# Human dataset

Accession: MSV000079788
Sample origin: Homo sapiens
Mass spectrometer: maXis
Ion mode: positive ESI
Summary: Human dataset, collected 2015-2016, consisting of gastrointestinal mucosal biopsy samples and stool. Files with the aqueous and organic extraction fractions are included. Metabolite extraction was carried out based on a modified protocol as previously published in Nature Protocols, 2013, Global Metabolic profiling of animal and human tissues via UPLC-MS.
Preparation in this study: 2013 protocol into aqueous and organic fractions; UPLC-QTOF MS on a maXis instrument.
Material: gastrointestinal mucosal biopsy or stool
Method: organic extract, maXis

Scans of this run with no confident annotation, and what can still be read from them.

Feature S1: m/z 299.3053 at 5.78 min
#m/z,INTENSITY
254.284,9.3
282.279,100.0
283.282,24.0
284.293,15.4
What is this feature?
[M+H]+ of C18H38N2O; a weak lead is N-(2-aminoethyl)hexadecanamide, CCCCCCCCCCCCCCCC(=O)NCCN or something close to it. Confidence 0.57.
Candidates for C18H38N2O [M+H]+, with the chance of each: N-(2-aminoethyl)hexadecanamide, CCCCCCCCCCCCCCCC(=O)NCCN (0.57); other (0.43)
Peaks: m/z 254.284 C17H36N+ loss of CH3NO; m/z 282.279 C18H36NO+ loss of NH3

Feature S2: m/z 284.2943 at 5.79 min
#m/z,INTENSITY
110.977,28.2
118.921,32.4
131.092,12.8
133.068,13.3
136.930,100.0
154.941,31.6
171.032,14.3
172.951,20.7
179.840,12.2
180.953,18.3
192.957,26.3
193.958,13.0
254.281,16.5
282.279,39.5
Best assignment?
Tentative composition C18H38NO+. Much of the strong signal is not assigned to this ion.

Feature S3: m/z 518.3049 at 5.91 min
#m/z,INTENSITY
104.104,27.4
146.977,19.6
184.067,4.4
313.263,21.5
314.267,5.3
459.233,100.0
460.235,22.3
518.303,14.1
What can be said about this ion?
Tentative composition C26H46NO7S+. What was isolated is the M+2 isotope of that ion.

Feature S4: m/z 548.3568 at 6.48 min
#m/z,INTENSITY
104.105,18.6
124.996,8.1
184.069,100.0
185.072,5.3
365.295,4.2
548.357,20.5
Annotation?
Tentative composition C26H54NNaO7P+. What was isolated is the M+2 isotope of that ion. Confidence 0.72.

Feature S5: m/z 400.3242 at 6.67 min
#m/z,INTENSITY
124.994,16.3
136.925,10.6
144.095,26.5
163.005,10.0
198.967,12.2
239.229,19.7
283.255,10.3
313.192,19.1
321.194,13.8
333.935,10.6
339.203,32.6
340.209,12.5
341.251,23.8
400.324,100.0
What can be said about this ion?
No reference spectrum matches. Formula: undetermined. Mass differences fit C3H9N to 341.251.

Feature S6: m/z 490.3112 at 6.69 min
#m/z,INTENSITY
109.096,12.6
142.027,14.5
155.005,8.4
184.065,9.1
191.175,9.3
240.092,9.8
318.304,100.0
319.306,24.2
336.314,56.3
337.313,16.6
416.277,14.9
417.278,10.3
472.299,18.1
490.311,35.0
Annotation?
Tentative composition C26H45NNaO6+. This ion alone may not settle the call.

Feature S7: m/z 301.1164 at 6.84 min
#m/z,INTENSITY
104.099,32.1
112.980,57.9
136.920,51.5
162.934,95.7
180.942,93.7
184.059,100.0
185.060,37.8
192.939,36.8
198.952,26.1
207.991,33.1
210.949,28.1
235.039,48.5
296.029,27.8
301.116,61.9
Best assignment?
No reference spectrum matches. Formula: undetermined.

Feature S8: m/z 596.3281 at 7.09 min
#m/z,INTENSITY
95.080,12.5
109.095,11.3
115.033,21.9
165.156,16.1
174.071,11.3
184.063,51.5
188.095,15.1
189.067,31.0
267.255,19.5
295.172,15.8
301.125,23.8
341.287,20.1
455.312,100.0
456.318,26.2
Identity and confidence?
Tentative composition C31H51NO8P+. A better scan would help confirm this.
